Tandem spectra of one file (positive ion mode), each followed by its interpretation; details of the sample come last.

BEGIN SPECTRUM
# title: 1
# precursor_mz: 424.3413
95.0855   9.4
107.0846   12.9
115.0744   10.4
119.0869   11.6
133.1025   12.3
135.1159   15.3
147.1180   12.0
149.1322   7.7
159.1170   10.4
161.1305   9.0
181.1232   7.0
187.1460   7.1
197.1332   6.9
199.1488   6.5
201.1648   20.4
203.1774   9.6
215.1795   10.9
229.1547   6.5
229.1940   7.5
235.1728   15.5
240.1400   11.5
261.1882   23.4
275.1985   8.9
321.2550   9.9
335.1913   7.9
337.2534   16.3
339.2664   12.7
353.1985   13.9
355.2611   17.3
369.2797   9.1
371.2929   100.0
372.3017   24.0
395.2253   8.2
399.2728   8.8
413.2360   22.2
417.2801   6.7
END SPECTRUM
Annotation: Assigned ions: 371.2929 C25H39O2+, 201.1648 C15H21+, 135.1159 C10H15+. Ion C25H46NO4+, likely [M+NH4]+ of C25H42O4; structure open. Class: Steroids and steroid derivatives. (p = 0.77). Retention 7.3 min.
Structure candidates for C25H42O4 [M+NH4]+, most likely first: COC(=O)CCC(C)C1CCC2C3C(O)CC4CC(O)CCC4(C)C3CCC12C 0.08; Methyl Deoxycholate, COC(=O)CCC(C)C1CCC2C3CCC4CC(O)CCC4(C)C3CC(O)C12C 0.08; Homochenodeoxycholic acid, CC(CCCC(=O)O)C1CCC2C3C(O)CC4CC(O)CCC4(C)C3CCC12C 0.05; CC(CC(C)C1CCC2C3C(O)CC4CC(O)CCC4(C)C3CCC12C)C(=O)O 0.05; CC1CCC2(C)C(C1)CC(O)C1C2CC(O)C2(C)C(C(C)CCC(=O)O)CCC12 0.03; not listed 0.71

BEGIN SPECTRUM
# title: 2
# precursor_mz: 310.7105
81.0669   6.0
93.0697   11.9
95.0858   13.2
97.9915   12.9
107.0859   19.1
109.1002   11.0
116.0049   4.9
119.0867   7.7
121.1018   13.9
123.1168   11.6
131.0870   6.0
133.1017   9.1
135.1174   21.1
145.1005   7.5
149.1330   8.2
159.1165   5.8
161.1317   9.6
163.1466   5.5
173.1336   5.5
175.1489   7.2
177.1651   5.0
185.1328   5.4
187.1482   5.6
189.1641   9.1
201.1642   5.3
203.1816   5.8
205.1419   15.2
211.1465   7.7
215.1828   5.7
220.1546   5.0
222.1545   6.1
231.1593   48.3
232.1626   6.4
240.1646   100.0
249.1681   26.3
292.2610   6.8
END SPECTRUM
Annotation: Unassigned. Retention 7.5 min.

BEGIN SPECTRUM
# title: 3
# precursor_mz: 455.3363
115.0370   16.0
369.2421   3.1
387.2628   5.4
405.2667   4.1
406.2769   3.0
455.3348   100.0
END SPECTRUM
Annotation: Ion C24H48NaO6+, likely [M+Na]+ of C24H48O6; structure open. A better scan would help confirm this. (p = 0.89). Retention 7.6 min.

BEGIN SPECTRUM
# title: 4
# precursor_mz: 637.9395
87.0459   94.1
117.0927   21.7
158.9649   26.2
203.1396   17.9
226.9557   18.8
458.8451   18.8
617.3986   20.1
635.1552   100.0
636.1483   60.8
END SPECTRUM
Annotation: By mass alone: 117.0927 C6H13O2+, 87.0459 C4H7O2+. Retention 9.3 min.

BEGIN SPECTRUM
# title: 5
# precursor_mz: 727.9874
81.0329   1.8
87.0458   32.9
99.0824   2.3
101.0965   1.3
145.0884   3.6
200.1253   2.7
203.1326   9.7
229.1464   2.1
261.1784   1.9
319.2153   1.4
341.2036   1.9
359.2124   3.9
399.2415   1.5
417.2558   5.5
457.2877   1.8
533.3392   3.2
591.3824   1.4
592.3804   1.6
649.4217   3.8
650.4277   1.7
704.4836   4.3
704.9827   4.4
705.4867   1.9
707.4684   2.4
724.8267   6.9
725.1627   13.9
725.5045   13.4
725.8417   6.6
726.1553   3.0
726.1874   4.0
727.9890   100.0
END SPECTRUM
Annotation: By mass alone: 99.0824 C6H11O+, 87.0458 C4H7O2+. Retention 9.9 min.

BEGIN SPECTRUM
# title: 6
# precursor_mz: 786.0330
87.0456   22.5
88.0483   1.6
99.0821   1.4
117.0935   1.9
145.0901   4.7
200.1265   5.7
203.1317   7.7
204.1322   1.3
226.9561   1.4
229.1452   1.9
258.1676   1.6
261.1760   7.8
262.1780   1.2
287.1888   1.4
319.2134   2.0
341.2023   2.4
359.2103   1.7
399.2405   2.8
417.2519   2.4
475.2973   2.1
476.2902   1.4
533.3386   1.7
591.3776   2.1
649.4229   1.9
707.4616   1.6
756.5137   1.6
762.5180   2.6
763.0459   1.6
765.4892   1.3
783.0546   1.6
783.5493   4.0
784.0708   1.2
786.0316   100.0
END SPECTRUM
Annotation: By mass alone: 99.0821 C6H11O+, 87.0456 C4H7O2+. Retention 10.1 min.

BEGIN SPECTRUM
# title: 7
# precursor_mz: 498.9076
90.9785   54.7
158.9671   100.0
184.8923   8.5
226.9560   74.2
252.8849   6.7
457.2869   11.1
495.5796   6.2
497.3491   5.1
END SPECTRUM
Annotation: Probably not a sample metabolite as such: salt cluster ion, C7H3O10F6Na6+. (p = 0.96). Retention 11.1 min.

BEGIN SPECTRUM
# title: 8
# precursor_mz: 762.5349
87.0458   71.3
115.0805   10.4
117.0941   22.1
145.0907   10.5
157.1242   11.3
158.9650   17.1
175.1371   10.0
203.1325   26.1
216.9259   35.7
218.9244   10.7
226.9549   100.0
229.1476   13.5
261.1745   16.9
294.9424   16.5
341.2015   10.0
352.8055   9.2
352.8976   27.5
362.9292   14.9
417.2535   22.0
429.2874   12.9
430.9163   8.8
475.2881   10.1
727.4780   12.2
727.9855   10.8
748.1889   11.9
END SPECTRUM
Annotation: By mass alone: 157.1242 C9H17O2+, 87.0458 C4H7O2+. Retention 11.1 min.

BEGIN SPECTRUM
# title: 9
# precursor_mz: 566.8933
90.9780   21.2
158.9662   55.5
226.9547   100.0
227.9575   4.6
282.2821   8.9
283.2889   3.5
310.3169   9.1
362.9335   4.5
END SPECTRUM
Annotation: Likely inorganic or metal-containing ion. (p = 0.80). Retention 11.4 min.

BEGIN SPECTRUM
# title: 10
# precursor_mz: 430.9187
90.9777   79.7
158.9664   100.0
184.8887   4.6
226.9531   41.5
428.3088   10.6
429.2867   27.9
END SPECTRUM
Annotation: Probably not a sample metabolite as such: salt cluster ion, C6H6O12Na7+. (p = 0.84). Retention 11.4 min.

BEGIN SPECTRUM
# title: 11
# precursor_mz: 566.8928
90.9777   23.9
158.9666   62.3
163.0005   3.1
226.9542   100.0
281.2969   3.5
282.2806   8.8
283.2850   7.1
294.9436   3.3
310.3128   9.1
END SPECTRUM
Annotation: Likely inorganic or metal-containing ion. (p = 0.80). Retention 11.5 min.

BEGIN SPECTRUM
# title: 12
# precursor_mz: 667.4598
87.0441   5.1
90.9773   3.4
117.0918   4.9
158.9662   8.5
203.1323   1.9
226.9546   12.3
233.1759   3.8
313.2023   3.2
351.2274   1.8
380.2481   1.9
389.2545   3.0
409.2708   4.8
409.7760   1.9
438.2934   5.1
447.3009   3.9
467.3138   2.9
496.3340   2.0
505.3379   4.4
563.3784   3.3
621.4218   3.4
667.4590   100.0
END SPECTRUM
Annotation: Mass differences fit C2H6O to 621.4218. By mass alone: 87.0441 C4H7O2+. Retention 11.5 min.

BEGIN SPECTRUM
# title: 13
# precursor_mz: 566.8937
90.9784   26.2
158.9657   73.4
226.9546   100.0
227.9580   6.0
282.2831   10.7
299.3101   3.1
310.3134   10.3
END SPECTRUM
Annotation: Likely inorganic or metal-containing ion. (p = 0.80). Retention 11.6 min.

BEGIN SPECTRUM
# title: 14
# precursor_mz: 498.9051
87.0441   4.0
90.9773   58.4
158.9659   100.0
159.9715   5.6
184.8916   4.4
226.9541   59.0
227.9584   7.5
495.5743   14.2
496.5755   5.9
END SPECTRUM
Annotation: Probably not a sample metabolite as such: salt cluster ion, C7H3O10F6Na6+. (p = 0.96). Retention 11.6 min.

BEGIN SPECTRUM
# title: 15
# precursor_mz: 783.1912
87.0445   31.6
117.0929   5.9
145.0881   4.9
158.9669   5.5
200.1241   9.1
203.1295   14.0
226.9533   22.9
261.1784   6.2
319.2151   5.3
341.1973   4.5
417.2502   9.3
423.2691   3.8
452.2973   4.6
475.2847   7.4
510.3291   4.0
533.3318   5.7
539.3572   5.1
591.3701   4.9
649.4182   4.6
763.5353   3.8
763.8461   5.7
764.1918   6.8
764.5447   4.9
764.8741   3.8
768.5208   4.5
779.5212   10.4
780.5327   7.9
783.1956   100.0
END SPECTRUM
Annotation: By mass alone: 117.0929 C6H13O2+, 87.0445 C4H7O2+. Retention 11.7 min.

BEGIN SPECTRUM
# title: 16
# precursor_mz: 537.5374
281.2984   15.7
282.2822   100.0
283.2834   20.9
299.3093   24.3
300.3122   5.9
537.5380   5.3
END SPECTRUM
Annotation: [M+H]+ of C34H68N2O2; a weak lead is N-[2-(hexadecanoylamino)ethyl]hexadecanamide, CCCCCCCCCCCCCCCC(=O)NCCNC(=O)CCCCCCCCCCCCCCC or something close to it. (p = 0.68). Retention 11.7 min.
Structure candidates for C34H68N2O2 [M+H]+, most likely first: N-[2-(hexadecanoylamino)ethyl]hexadecanamide, CCCCCCCCCCCCCCCC(=O)NCCNC(=O)CCCCCCCCCCCCCCC 0.68; not listed 0.32

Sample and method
Species: Mus musculus
MS platform: maXis
Preparation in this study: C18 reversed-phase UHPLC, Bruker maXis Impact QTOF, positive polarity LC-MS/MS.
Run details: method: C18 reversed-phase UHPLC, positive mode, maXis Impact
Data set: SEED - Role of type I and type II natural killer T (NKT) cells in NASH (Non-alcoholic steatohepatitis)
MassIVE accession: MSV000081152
